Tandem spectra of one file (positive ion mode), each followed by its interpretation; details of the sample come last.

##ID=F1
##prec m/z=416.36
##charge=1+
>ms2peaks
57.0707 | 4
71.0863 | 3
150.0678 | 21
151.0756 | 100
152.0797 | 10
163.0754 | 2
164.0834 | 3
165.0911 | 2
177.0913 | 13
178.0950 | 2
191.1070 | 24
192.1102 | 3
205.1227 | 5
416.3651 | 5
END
Best ion formula, uncertain: C28H47O2+. The selected precursor is its M+1 isotope peak. Estimated probability 0.53. Elutes at 558 s.

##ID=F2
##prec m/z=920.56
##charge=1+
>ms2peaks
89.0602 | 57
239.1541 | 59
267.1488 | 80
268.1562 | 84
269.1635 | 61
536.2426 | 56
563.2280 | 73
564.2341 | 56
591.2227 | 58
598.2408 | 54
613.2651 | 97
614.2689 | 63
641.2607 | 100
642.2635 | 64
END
Best ion formula, uncertain: C55H75N4O8+. The selected precursor is its M+1 isotope peak. Estimated probability 0.62. Elutes at 560 s.

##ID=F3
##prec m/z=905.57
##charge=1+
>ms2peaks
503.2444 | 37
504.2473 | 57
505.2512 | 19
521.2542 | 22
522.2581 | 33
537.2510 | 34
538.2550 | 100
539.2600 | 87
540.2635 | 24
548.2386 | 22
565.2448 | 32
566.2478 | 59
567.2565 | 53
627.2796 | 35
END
Tentatively C=Cc1c(C)c2cc3nc(c4c5nc(cc6[nH]c(cc1[nH]2)c(C)c6CC)C(C)=C5C(=O)OC4(O)C(=O)OC)C(CCC(=O)OCC=C(C)CCCC(C)CCCC(C)CCCC(C)C)C3C or a related isomer (C55H74N4O7, [M+H]+). Likely class: Tetrapyrroles and derivatives. The selected precursor is its M+2 isotope peak. Estimated probability 0.53. Elutes at 560 s.

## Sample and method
Sample origin: Euphorbiaceae
Instrument: Q-Exactive Plus
Preparation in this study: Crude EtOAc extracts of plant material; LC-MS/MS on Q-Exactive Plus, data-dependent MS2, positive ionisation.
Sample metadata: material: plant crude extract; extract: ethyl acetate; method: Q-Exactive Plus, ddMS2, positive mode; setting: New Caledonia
Data set: New Caledonian Euphorbiaceae part2
